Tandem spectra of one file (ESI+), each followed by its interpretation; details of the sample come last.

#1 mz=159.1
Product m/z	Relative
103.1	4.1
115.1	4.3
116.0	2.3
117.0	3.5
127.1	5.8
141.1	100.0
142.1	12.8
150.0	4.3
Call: The ion is C7H15N2O2+. This scan alone may not settle the call. RT 442 s. CE 35.

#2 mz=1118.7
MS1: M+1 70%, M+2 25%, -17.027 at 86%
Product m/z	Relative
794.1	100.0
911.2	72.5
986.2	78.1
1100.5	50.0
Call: Best ion formula, uncertain: C60H96N9O11+. Another ion of the same compound would help confirm this. RT 680 s. CE 35.

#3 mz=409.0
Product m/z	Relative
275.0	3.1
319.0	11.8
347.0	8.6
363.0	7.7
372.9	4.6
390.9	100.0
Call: Likely inorganic or metal-containing ion. RT 614 s. CE 35.

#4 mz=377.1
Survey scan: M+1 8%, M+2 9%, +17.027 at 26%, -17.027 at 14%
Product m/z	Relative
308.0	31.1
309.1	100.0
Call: Likely inorganic or metal-containing ion. This scan alone may not settle the call. RT 606 s. CE 35.

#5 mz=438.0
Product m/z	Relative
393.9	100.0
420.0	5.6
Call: Likely inorganic or metal-containing ion. RT 621 s. CE 35.

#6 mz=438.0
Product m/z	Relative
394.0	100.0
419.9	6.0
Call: Likely inorganic or metal-containing ion. This scan alone may not settle the call. RT 620 s. CE 35.

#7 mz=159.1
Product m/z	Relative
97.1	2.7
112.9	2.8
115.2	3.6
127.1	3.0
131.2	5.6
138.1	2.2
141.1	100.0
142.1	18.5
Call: Likely formula C7H14N2O2 ([M+H]+, ion C7H15N2O2+). This scan alone may not settle the call. RT 444 s. CE 35.

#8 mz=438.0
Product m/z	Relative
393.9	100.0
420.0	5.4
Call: Likely inorganic or metal-containing ion. This scan alone may not settle the call. RT 615 s. CE 35.

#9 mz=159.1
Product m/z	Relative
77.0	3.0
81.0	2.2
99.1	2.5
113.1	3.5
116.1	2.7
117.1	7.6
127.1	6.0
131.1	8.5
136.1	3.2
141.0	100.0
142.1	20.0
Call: The ion is C7H15N2O2+. This scan alone may not settle the call. RT 439 s. CE 35.

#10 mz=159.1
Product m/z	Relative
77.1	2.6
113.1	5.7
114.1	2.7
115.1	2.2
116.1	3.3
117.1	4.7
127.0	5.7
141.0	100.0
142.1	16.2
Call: The ion is C7H15N2O2+. This scan alone may not settle the call. RT 435 s. CE 35.

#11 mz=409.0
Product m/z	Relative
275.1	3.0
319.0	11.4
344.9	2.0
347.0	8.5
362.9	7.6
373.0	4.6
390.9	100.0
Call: Likely inorganic or metal-containing ion. This scan alone may not settle the call. RT 612 s. CE 35.

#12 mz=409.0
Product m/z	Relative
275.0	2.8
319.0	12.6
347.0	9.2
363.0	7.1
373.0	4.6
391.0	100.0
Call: Likely inorganic or metal-containing ion. RT 620 s. CE 35.

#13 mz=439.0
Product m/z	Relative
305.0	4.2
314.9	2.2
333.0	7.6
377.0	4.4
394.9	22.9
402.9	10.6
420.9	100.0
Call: Likely inorganic or metal-containing ion. RT 618 s. CE 35.

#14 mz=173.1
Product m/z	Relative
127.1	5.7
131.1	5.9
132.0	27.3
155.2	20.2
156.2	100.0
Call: The ion is C8H17N2O2+. This scan alone may not settle the call. RT 693 s. CE 35.

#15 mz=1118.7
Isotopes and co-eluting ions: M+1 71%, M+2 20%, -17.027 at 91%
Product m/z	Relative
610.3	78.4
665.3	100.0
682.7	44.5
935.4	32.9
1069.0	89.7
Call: Best ion formula, uncertain: C60H96N9O11+. Another ion of the same compound would help confirm this. RT 584 s. CE 35.

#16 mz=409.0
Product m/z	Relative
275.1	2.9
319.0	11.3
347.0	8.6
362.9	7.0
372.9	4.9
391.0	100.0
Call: Likely inorganic or metal-containing ion. This scan alone may not settle the call. RT 622 s. CE 35.

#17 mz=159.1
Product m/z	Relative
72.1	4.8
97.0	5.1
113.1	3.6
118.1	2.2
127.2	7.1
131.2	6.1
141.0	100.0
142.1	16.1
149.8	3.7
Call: The ion is C7H15N2O2+. This scan alone may not settle the call. RT 446 s. CE 35.

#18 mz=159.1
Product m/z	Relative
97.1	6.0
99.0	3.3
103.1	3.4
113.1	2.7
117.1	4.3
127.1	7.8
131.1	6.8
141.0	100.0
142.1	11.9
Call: The ion is C7H15N2O2+. This scan alone may not settle the call. RT 434 s. CE 35.

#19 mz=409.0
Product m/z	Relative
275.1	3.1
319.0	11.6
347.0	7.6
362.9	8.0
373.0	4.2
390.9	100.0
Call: Likely inorganic or metal-containing ion. RT 617 s. CE 35.

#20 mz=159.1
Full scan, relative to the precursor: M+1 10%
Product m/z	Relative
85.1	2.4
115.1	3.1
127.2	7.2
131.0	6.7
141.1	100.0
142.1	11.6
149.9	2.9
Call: The ion is C7H15N2O2+. This scan alone may not settle the call. RT 432 s. CE 35.

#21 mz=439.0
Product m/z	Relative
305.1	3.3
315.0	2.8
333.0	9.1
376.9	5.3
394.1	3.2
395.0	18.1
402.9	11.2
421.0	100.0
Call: Likely inorganic or metal-containing ion. This scan alone may not settle the call. RT 622 s. CE 35.

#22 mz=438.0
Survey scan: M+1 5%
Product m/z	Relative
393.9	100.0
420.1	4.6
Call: Likely inorganic or metal-containing ion. This scan alone may not settle the call. RT 617 s. CE 35.

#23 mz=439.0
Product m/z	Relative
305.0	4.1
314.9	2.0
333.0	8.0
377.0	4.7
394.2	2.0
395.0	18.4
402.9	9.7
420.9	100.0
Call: Likely inorganic or metal-containing ion. RT 620 s. CE 35.

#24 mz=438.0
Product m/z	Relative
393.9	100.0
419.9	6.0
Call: Likely inorganic or metal-containing ion. This scan alone may not settle the call. RT 624 s. CE 35.

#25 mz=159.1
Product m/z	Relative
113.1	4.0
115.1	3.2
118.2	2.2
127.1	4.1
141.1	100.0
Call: The ion is C7H15N2O2+. This scan alone may not settle the call. RT 430 s. CE 35.

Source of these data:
Source given for the study: Brassica oleracea var. capitata
Mass spectrometer: LTQ-FT (Thermo Fisher Scientific)
Sample metadata: cultivar: Satsukiou; tissue: leaf; organism: Brassica oleracea var. capitata
Data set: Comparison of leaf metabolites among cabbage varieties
